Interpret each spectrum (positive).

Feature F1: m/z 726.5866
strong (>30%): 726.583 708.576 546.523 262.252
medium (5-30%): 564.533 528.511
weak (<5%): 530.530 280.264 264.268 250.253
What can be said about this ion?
A weak lead: HexCer 36:2;O2, C42H79NO8, [M+H]+. (p = 0.60). Retention time: 6.3 min.
Annotated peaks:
726.583 precursor
708.576 C42H78NO7+ (H2O lost)
564.533 C36H70NO3+
546.523 C36H68NO2+
262.252 C18H32N+

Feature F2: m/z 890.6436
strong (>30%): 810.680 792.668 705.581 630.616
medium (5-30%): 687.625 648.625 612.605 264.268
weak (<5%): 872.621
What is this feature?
Ion formula C48H92NO11S+; adduct and structure open. Class: Sphingolipids. (p = 1.00). Retention time: 6.5 min.
Annotated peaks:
810.680 C48H92NO8+ (SO3 lost)
687.625 C45H83O4+
630.616 C42H80NO2+
264.268 C18H34N+

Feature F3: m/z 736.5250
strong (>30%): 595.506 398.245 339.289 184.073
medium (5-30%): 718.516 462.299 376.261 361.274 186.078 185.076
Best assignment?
Best ion formula, uncertain: C42H75NO7P+. Class: Glycerophospholipids. (p = 0.78). Retention time: 6.5 min.
Annotated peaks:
718.516 C42H73NO6P+ (H2O lost)
462.299 C23H45NO6P+
398.245 C21H37NO4P+
376.261 C19H39NO4P+
361.274 C23H37O3+
339.289 C21H39O3+
184.073 C5H15NO4P+

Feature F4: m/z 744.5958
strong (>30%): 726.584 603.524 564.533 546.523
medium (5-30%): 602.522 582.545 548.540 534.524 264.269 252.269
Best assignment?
A weak lead: HexCer 36:1;O3, C42H81NO9, [M+H]+. (p = 0.54). Retention time: 6.5 min.
Annotated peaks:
726.584 C42H80NO8+ (H2O lost)
582.545 C36H72NO4+
564.533 C36H70NO3+
548.540 C36H70NO2+
546.523 C36H68NO2+
534.524 C35H68NO2+
264.269 C18H34N+
252.269 C17H34N+

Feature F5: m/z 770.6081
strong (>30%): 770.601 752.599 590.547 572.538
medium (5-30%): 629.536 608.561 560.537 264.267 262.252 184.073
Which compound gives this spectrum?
Mass differences fit H2O to 752.599, C6H12O6 to 590.547. Retention time: 6.6 min.

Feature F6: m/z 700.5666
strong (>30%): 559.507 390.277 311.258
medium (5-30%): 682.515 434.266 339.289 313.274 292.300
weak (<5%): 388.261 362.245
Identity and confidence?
Best ion formula, uncertain: C40H79NO6P+. This ion alone may not settle the call. (p = 0.64). Retention time: 6.6 min.
Annotated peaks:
559.507 C37H67O3+
434.266 C21H41NO6P+
390.277 C20H41NO4P+
388.261 C20H39NO4P+
339.289 C21H39O3+
313.274 C19H37O3+
311.258 C19H35O3+
292.300 C20H38N+

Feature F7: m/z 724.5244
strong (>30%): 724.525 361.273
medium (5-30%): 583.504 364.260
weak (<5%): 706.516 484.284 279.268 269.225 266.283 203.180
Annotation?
A weak lead: PE O-36:5, C41H74NO7P, [M+H]+. (p = 0.59). Retention time: 6.7 min.
Annotated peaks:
724.525 precursor
706.516 C41H73NO6P+ (H2O lost)
484.284 C25H43NO6P+
364.260 C18H39NO4P+
361.273 C23H37O3+
279.268 C19H35O+
266.283 C18H36N+

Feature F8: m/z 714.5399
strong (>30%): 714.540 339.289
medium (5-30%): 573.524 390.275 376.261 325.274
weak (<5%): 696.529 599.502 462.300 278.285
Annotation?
Best ion formula, uncertain: C40H77NO7P+. Retention time: 6.8 min.
Annotated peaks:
714.540 precursor
696.529 C40H75NO6P+ (H2O lost)
599.502 C39H67O4+
573.524 C38H69O3+
462.300 C23H45NO6P+
390.275 C20H41NO4P+
376.261 C19H39NO4P+
339.289 C21H39O3+
325.274 C20H37O3+

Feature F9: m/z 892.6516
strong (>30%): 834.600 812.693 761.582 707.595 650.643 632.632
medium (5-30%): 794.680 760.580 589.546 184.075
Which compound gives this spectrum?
A weak lead: SHexCer 42:1;O2, C48H93NO11S, [M+H]+. (p = 0.58). Retention time: 6.9 min.
Annotated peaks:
812.693 C48H94NO8+ (SO3 lost)
760.580 C42H82NO8S+
707.595 C47H79O4+
650.643 C42H84NO3+
632.632 C42H82NO2+
589.546 C38H71NO3+•
184.075 C12H10NO+

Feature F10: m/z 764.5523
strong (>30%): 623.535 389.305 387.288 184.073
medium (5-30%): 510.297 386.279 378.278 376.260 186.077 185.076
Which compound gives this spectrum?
Ion formula C44H79NO7P+; adduct and structure open. Class: Glycerophospholipids. (p = 0.93). Retention time: 6.9 min.
Annotated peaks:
510.297 C27H45NO6P+
389.305 C25H41O3+
387.288 C25H39O3+
376.260 C19H39NO4P+
186.077 C8H12NO4+
184.073 C5H15NO4P+

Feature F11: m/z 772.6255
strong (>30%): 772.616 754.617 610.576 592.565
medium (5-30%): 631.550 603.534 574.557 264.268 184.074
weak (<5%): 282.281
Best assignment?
Mass differences fit H2O to 754.617, C6H10O5 to 610.576, C6H12O6 to 592.565. Retention time: 6.9 min.

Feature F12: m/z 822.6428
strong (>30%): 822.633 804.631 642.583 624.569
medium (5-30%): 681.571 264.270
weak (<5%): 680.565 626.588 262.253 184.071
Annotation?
Mass differences fit H2O to 804.631, C6H12O6 to 642.583. Retention time: 6.9 min.

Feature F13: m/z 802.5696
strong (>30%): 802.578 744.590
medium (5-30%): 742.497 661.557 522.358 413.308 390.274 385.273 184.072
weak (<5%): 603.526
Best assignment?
Ion formula C47H81NO7P+; adduct and structure open. Class: Glycerophospholipids. (p = 0.98). Retention time: 7.1 min.
Annotated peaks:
802.578 precursor
742.497 C44H71O7P+•
661.557 C45H73O3+
390.274 C20H41NO4P+
184.072 C5H15NO4P+

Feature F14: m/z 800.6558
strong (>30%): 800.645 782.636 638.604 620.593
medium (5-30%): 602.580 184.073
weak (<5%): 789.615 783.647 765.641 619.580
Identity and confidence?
Likely the lipid HexCer 40:1;O3 (C46H89NO9, [M+H]+). (p = 0.84). Retention time: 7.4 min.
Annotated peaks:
638.604 C44H78O2+•
620.593 C40H78NO3+
602.580 C44H74+•
184.073 C9H12O4+•

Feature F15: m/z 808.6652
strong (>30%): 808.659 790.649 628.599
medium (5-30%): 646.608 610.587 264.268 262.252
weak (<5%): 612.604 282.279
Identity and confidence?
Ion formula C48H90NO8+; adduct and structure open. Retention time: 7.4 min.

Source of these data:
Organism: Mus musculus
Material: sciatic nerve
Enos background: +/+
Genotype: db/db
Health: diabetic
Project: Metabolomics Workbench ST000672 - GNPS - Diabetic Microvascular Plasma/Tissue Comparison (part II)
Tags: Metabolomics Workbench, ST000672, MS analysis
